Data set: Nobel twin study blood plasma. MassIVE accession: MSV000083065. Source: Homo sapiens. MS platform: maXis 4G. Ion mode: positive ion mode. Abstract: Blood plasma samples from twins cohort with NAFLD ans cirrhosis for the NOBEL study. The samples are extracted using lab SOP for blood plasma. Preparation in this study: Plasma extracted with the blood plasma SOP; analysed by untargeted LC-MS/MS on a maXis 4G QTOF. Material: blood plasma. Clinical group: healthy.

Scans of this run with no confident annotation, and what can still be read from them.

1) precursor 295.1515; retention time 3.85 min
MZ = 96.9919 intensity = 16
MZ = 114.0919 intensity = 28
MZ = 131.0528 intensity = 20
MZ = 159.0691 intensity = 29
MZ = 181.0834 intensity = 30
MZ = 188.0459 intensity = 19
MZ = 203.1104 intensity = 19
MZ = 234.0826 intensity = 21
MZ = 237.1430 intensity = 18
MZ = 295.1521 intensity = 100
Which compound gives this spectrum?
Low-mass fragments fit 114.0919 C6H12NO+. No confident formula. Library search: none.

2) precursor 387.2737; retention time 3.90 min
MZ = 109.1044 intensity = 7
MZ = 133.0839 intensity = 8
MZ = 150.1151 intensity = 7
MZ = 178.1172 intensity = 10
MZ = 205.1318 intensity = 100 assignment = C10H18N2NaO+
MZ = 206.1299 intensity = 7
MZ = 207.1403 intensity = 10
MZ = 223.1440 intensity = 10 assignment = C12H19N2O2+
MZ = 279.0998 intensity = 7
MZ = 329.1338 intensity = 7
What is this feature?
The ion is C20H36N4NaO2+. A better scan would help confirm this. Estimated probability 0.96.

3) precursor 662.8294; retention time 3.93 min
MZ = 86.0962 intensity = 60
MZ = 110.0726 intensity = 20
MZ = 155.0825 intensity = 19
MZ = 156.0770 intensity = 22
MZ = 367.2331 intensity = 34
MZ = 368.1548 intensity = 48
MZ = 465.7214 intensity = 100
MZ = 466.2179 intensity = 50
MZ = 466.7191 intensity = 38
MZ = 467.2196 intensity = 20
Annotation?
Low-mass fragments fit 156.0770 C6H10N3O2+, 86.0962 C5H12N+. No confident formula. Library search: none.

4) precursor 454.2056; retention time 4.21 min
MZ = 86.0942 intensity = 9
MZ = 134.1048 intensity = 7
MZ = 186.0848 intensity = 7
MZ = 277.1259 intensity = 8
MZ = 278.1745 intensity = 100 assignment = C16H24NO3+
MZ = 279.1874 intensity = 18
MZ = 285.1239 intensity = 9
MZ = 345.9463 intensity = 7
MZ = 393.0720 intensity = 10
MZ = 438.2729 intensity = 7
Identity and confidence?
Tentative composition C22H32NO9+. A better scan would help confirm this. Estimated probability 0.72.

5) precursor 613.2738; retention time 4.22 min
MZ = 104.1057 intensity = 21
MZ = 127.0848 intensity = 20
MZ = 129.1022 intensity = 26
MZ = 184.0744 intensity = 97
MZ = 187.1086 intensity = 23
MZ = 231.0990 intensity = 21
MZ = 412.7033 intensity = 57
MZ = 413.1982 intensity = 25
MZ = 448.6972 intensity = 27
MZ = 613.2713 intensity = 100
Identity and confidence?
Low-mass fragments fit 129.1022 C6H13N2O+. No confident formula. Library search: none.

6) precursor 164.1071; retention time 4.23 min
MZ = 75.0282 intensity = 3
MZ = 80.9438 intensity = 5
MZ = 94.0644 intensity = 35 assignment = C6H8N+ (loss of C4H6O)
MZ = 109.0124 intensity = 4
MZ = 110.9759 intensity = 5
MZ = 136.0859 intensity = 3
MZ = 136.9554 intensity = 3
MZ = 140.0554 intensity = 3
MZ = 145.0487 intensity = 5
MZ = 164.1077 intensity = 100 assignment = C10H14NO+ (precursor)
Annotation?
C10H14NO+; most likely C10H13NO as [M+H]+. No structure assigned. Estimated probability 0.83.
Candidates, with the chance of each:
- 22% 2-methyl-N-phenylpropanamide, CC(C)C(=O)Nc1ccccc1 as [M+H]+
- 6% CC(=O)C=CC1CC2CCCN2O1 as [M+H-H2O]+
- 5% N-(2-ethylphenyl)acetamide, CCc1ccccc1NC(C)=O as [M+H]+
- 67% not listed

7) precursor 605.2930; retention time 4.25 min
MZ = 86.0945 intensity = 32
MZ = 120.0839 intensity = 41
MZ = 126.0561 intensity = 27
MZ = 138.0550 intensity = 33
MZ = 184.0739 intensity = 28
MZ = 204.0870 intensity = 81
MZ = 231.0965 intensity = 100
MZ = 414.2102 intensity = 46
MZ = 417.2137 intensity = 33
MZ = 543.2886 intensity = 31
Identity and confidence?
Low-mass fragments fit 138.0550 C7H8NO2+. No confident formula. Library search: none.

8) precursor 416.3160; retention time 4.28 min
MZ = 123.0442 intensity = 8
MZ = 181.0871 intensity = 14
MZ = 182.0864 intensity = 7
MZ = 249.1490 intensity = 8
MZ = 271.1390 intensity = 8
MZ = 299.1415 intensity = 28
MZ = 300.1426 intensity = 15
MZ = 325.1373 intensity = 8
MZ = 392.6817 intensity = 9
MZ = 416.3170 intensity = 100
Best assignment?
Tentative composition C26H42NO3+.

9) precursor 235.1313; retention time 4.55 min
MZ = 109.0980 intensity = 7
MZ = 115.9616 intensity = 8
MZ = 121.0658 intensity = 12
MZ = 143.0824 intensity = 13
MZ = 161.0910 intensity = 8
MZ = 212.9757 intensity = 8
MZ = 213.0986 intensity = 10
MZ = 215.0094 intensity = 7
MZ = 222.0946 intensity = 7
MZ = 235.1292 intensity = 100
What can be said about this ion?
Tentative composition C12H20NaO3+. Another ion of the same compound would help confirm this.

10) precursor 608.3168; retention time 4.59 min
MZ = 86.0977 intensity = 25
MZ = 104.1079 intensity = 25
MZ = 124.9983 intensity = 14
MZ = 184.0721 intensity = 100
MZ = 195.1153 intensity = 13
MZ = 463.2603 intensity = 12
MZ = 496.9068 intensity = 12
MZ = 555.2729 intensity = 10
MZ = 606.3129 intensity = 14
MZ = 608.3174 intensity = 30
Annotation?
No confident formula. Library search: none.

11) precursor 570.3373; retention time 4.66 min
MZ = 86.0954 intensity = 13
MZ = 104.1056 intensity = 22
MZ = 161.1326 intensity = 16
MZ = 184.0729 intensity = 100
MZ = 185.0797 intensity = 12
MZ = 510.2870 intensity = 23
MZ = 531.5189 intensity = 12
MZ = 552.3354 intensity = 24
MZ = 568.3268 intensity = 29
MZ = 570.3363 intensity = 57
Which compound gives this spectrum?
Low-mass fragments fit 161.1326 C12H17+. No confident formula. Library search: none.

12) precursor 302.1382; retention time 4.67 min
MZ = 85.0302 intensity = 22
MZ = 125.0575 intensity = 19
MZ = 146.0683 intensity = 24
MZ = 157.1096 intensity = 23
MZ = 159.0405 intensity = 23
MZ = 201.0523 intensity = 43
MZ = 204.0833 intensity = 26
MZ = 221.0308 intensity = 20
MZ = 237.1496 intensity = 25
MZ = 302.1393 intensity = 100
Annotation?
Tentative composition C17H20NO4+. A better scan would help confirm this. Some main peaks are unassigned, so the spectrum may be mixed.

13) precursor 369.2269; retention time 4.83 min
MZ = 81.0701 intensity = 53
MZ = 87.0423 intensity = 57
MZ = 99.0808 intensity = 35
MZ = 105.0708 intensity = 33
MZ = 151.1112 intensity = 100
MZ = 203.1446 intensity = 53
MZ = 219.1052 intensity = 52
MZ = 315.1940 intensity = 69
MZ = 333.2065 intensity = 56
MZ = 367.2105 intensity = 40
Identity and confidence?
The ion is C20H33O6+.

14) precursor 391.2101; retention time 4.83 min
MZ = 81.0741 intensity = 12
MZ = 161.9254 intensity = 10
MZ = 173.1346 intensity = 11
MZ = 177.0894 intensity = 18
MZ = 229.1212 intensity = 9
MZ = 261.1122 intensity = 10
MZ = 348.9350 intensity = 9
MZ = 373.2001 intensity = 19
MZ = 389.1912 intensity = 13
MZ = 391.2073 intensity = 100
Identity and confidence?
Tentative composition C20H32NaO6+. A better scan would help confirm this.

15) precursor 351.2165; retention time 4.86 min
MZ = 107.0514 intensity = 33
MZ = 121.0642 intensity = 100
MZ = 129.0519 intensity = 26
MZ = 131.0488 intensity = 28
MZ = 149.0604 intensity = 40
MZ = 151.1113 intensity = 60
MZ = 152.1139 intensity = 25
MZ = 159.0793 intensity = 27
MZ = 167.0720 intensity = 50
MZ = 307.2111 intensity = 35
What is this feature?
The ion is C20H31O5+. Some main peaks are unassigned, so the spectrum may be mixed.
